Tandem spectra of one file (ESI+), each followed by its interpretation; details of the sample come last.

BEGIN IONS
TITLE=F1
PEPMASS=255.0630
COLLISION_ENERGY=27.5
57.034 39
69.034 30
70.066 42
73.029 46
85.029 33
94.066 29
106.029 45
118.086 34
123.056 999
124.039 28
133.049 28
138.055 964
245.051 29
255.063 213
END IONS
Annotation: By mass alone: 138.055 C7H8NO2+, 123.056 C6H7N2O+. No formula scored well. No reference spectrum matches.

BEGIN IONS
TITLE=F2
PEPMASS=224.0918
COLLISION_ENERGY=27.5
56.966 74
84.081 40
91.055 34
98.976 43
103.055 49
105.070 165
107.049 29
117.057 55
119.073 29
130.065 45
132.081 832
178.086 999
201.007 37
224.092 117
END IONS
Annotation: Tentatively 2-(carboxymethylamino)-3-phenylpropanoic acid, O=C(O)CNC(Cc1ccccc1)C(=O)O (C11H13NO4, [M+H]+). Class: Carboxylic acids and derivatives.
Peaks:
- 84.081 C5H10N+
- 103.055 C8H7+
- 105.070 C8H9+
- 130.065 C9H8N+ (C2H6O4 lost)
- 132.081 C9H10N+ (C2H4O4 lost)
- 178.086 C10H12NO2+ (CH2O2 lost)
- 224.092 C11H14NO4+ precursor
Chance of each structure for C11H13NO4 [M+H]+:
- 2-(carboxymethylamino)-3-phenylpropanoic acid, O=C(O)CNC(Cc1ccccc1)C(=O)O, p=0.50
- other, p=0.50

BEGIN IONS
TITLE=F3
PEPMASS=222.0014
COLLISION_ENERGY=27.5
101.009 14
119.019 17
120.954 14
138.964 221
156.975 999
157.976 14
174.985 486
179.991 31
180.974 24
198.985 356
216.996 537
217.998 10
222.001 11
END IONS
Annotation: Likely inorganic or metal-containing ion.

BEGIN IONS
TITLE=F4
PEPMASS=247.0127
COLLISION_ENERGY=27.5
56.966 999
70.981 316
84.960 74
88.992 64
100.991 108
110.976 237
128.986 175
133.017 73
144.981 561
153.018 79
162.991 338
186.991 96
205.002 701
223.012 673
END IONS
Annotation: Likely calcium adduct ion: CaC7H11O7+.

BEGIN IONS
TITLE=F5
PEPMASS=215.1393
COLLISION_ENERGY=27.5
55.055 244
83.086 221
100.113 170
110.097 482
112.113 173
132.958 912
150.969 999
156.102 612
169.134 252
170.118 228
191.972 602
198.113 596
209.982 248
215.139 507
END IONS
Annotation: Ion C10H19N2O3+, likely [M+H]+ of C10H18N2O3; structure open.

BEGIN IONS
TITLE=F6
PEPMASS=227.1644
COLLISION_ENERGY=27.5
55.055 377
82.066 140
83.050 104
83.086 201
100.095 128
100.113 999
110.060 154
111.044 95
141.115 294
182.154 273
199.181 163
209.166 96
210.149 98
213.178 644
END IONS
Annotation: Tentative composition C13H23O3+. Some main peaks are unassigned, so the spectrum may be mixed.

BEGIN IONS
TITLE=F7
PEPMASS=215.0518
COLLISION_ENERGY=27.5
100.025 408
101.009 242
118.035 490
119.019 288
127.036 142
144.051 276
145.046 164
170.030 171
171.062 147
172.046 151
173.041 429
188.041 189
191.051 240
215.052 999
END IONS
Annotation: Losses from the precursor: HCN to 188.041, C2H2O to 173.041, HNCO to 172.046, CH3NO to 170.030. No formula scored well. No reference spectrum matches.

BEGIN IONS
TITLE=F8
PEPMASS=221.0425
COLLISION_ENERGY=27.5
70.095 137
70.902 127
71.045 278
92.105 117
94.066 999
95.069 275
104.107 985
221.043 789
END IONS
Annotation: No formula scored well. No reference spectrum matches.

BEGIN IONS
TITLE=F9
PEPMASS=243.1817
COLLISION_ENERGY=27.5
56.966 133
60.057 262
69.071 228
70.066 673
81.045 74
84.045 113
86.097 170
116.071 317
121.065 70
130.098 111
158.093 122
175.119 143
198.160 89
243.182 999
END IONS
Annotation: Tentatively CC(C)=CCN=C(N)NCCCC(N)C(=O)O (C11H22N4O2, [M+H]+). Class: Carboxylic acids and derivatives.
Peaks:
- 69.071 C5H9+
- 70.066 C4H8N+
- 81.045 C4H5N2+
- 84.045 C4H6NO+
- 86.097 C5H12N+
- 116.071 C5H10NO2+
- 121.065 C8H9O+
- 130.098 C5H12N3O+
- 158.093 C6H12N3O2+ (C5H11N lost)
- 175.119 C6H15N4O2+ (C5H8 lost)
- 198.160 C10H20N3O+ (CH3NO lost)
- 243.182 C11H23N4O2+ precursor
Chance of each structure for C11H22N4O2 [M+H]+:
- CC(C)=CCN=C(N)NCCCC(N)C(=O)O, p=0.65
- other, p=0.35

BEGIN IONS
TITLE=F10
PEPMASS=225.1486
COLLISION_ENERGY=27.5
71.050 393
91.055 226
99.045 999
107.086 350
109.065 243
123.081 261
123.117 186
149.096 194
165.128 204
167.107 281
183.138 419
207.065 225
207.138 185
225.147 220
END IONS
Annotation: Ion C13H21O3+, likely [M+H]+ of C13H20O3; structure open.
Peaks:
- 71.050 C4H7O+
- 91.055 C7H7+
- 99.045 C5H7O2+
- 107.086 C8H11+
- 109.065 C7H9O+
- 123.081 C8H11O+
- 123.117 C9H15+
- 149.096 C10H13O+ (C3H8O2 lost)
- 165.128 C11H17O+ (C2H4O2 lost)
- 167.107 C10H15O2+ (C3H6O lost)
- 183.138 C11H19O2+ (C2H2O lost)
- 207.138 C13H19O2+ (H2O lost)
- 225.147 C13H21O3+ precursor

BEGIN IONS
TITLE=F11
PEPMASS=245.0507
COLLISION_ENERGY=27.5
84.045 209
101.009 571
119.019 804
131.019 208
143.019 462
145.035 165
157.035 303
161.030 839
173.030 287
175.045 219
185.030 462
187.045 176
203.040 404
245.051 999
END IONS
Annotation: Losses from the precursor: C2H2O to 203.040, C2H4O2 to 185.030. No formula scored well. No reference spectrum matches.

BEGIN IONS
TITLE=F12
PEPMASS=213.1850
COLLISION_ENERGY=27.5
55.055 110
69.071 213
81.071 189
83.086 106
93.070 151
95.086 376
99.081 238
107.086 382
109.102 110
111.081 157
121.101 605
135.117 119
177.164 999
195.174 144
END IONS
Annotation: Ion C13H25O2+, likely [M+H]+ of C13H24O2; structure open.
Peaks:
- 55.055 C4H7+
- 69.071 C5H9+
- 81.071 C6H9+
- 83.086 C6H11+
- 93.070 C7H9+
- 95.086 C7H11+
- 99.081 C6H11O+
- 107.086 C8H11+
- 109.102 C8H13+
- 111.081 C7H11O+
- 135.117 C10H15+ (C3H10O2 lost)
- 177.164 C13H21+ (2 H2O lost)
- 195.174 C13H23O+ (H2O lost)

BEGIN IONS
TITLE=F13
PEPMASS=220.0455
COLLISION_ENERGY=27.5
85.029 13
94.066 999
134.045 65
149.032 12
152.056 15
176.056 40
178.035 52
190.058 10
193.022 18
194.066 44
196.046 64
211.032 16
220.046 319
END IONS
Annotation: Formula candidates: C7H10NO7+, score 0.85. If right, neutral C7H9NO7, [M+H]+. Assuming C7H10NO7+: assigned ions: 178.035 C5H8NO6+, 176.056 C6H10NO5+, 134.045 C4H8NO4+. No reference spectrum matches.

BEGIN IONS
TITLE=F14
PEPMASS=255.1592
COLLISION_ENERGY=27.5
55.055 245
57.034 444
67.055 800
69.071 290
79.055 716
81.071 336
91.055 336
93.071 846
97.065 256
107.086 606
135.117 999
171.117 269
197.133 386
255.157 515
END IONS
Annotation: By mass alone: 135.117 C10H15+, 107.086 C8H11+, 97.065 C6H9O+, 93.071 C7H9+, 91.055 C7H7+. Possible markers: 91.055 (benzyl or tropylium). No formula scored well. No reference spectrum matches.

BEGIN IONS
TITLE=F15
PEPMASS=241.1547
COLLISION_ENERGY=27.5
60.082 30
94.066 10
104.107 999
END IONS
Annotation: Ion C12H21N2O3+, likely [M+H]+ of C12H20N2O3; structure open.
Peaks:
- 104.107 C5H14NO+

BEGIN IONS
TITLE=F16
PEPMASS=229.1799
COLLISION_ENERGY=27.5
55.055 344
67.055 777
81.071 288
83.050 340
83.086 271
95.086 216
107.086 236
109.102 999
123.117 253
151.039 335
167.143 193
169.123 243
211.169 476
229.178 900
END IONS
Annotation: Losses from the precursor: H2O to 211.169. By mass alone: 169.123 C10H17O2+, 167.143 C11H19O+, 123.117 C9H15+, 109.102 C8H13+, 95.086 C7H11+. No formula scored well. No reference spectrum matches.

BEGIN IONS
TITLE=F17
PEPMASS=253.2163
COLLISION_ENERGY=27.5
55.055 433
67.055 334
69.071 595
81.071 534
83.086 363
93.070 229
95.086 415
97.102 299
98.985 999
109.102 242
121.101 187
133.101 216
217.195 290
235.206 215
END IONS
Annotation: Ion formula C16H29O2+; adduct and structure open.
Peaks:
- 55.055 C4H7+
- 67.055 C5H7+
- 69.071 C5H9+
- 81.071 C6H9+
- 83.086 C6H11+
- 93.070 C7H9+
- 95.086 C7H11+
- 97.102 C7H13+
- 109.102 C8H13+
- 121.101 C9H13+
- 133.101 C10H13+
- 217.195 C16H25+ (2 H2O lost)
- 235.206 C16H27O+ (H2O lost)

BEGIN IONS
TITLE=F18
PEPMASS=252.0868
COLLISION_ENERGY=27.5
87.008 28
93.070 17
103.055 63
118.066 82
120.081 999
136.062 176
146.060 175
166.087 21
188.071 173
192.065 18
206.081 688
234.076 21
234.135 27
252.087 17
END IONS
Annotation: Likely n-carboxyacetyl-d-phenylalanine, O=C(O)CC(=O)NC(Cc1ccccc1)C(=O)O (C12H13NO5, [M+H]+). Class: Carboxylic acids and derivatives.
Peaks:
- 103.055 C8H7+
- 118.066 C8H8N+
- 120.081 C8H10N+ phenylalanine immonium
- 146.060 C9H8NO+
- 188.071 C11H10NO2+ (CH2O2 + H2O lost)
- 206.081 C11H12NO3+ (CH2O2 lost)
- 252.087 C12H14NO5+ precursor
Chance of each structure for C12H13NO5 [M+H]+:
- n-carboxyacetyl-d-phenylalanine, O=C(O)CC(=O)NC(Cc1ccccc1)C(=O)O, p=0.75
- other, p=0.25

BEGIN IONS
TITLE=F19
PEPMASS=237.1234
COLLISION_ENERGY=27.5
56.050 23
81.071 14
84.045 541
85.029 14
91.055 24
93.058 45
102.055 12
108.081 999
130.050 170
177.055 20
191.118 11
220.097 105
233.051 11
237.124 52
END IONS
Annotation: Tentatively 2-amino-5-(4-methylanilino)-5-oxopentanoic acid, Cc1ccc(NC(=O)CCC(N)C(=O)O)cc1 or a related isomer (C12H16N2O3, [M+H]+). Class: Carboxylic acids and derivatives.
Peaks:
- 84.045 C4H6NO+
- 108.081 C7H10N+
- 130.050 C5H8NO3+
- 220.097 C12H14NO3+ (NH3 lost)
- 237.124 C12H17N2O3+ precursor
Chance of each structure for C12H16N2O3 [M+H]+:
- 2-amino-5-(4-methylanilino)-5-oxopentanoic acid, Cc1ccc(NC(=O)CCC(N)C(=O)O)cc1, p=0.41
- Cc1ccccc1NC(=O)CCC(N)C(=O)O (in silico), p=0.05
- Cc1cccc(NC(=O)CCC(N)C(=O)O)c1 (in silico), p=0.04
- other, p=0.50

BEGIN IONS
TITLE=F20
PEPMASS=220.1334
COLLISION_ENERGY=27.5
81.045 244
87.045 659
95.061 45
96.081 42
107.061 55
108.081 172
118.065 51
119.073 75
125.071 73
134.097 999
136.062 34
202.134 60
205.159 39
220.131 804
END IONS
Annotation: Formula candidates: C13H18NO2+, score 0.83. If right, neutral C13H17NO2, [M+H]+. Assuming C13H18NO2+: peaks explained: 134.097 C9H12N+, 118.065 C8H8N+, 108.081 C7H10N+, 96.081 C6H10N+, 87.045 C4H7O2+. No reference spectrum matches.

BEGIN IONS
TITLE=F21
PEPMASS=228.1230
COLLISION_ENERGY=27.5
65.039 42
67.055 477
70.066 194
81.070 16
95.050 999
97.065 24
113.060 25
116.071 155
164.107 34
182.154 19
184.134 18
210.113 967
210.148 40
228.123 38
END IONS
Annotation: Ion C11H18NO4+, likely [M+H]+ of C11H17NO4; structure open. Class: Carboxylic acids and derivatives.
Peaks:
- 65.039 C5H5+
- 67.055 C5H7+
- 70.066 C4H8N+
- 95.050 C6H7O+
- 116.071 C5H10NO2+
- 210.113 C11H16NO3+ (H2O lost)
- 228.123 C11H18NO4+ precursor

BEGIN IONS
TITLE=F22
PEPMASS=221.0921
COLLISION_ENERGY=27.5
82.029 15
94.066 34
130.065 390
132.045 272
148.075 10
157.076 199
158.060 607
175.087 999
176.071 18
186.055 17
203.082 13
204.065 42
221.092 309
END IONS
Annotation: Tentatively Oxindolylalanine, NC(CC1C(=O)Nc2ccccc21)C(=O)O (C11H12N2O3, [M+H]+). Class: Indoles and derivatives.
Peaks:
- 130.065 C9H8N+ (C2H5NO3 lost)
- 132.045 C8H6NO+ (C3H7NO2 lost)
- 157.076 C10H9N2+ (CH2O2 + H2O lost)
- 158.060 C10H8NO+ (CH5NO2 lost)
- 175.087 C10H11N2O+ (CH2O2 lost)
- 204.065 C11H10NO3+ (NH3 lost)
- 221.092 C11H13N2O3+ precursor
Chance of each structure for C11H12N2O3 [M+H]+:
- Oxindolylalanine, NC(CC1C(=O)Nc2ccccc21)C(=O)O, p=0.64
- O=C(O)C1CC2c3ccccc3NOC2N1, p=0.04
- 2-(3-amino-2-oxo-3,4-dihydro-1H-quinolin-4-yl)acetic acid, NC1C(=O)Nc2ccccc2C1CC(=O)O, p=0.04
- O=C(O)C1CC2(O)c3ccccc3NC2N1, p=0.03
- other, p=0.25

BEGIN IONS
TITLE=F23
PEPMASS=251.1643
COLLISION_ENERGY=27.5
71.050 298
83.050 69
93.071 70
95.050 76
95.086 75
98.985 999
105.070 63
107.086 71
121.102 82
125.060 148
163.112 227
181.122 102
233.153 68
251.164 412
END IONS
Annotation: Ion C15H23O3+, likely [M+H]+ of C15H22O3; structure open.

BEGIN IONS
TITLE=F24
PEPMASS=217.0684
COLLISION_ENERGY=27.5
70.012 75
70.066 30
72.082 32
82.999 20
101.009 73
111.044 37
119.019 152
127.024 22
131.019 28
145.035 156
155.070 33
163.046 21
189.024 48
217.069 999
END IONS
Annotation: No formula scored well. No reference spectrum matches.

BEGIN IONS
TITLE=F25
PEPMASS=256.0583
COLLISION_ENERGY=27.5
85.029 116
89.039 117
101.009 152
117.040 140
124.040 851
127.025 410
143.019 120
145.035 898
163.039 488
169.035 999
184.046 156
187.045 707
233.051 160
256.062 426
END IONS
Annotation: By mass alone: 124.040 C6H6NO2+, 89.039 C7H5+, 85.029 C4H5O2+. No formula scored well. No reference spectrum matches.

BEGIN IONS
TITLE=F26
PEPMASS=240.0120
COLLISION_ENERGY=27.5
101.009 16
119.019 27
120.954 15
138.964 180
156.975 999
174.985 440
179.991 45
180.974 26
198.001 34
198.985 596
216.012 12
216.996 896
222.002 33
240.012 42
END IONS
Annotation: Likely inorganic or metal-containing ion.

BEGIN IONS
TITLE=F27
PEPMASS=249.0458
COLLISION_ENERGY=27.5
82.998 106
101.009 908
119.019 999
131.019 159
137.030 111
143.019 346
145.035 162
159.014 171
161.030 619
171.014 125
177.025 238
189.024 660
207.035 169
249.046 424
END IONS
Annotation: Losses from the precursor: C2H2O to 207.035, C2H4O2 to 189.024. No formula scored well. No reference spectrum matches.

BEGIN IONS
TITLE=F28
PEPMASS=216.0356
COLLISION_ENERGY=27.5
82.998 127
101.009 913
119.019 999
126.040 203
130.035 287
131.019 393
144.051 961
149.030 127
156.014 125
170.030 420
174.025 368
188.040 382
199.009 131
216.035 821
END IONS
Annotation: Likely magnesium adduct ion: MgC6H10NO6+.

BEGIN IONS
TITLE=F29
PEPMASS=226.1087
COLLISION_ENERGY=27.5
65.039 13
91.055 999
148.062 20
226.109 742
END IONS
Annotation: [M+H]+ of C12H11N5; probably N-Benzyladenine, c1ccc(CNc2ncnc3nc[nH]c23)cc1 or a near isomer.
Peaks:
- 91.055 C7H7+
- 226.109 C12H12N5+ precursor
Chance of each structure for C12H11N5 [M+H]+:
- N-Benzyladenine, c1ccc(CNc2ncnc3nc[nH]c23)cc1, p=0.30
- 9-benzyl-6H-purin-6-amine, NC1N=C=Nc2c1ncn2Cc1ccccc1, p=0.07
- other, p=0.63

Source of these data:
Study organism: Coffea arabica
Acquired on: Q Exactive
Project: Reference metabolome of Coffea arabica, several tissues, redundant spectra removed
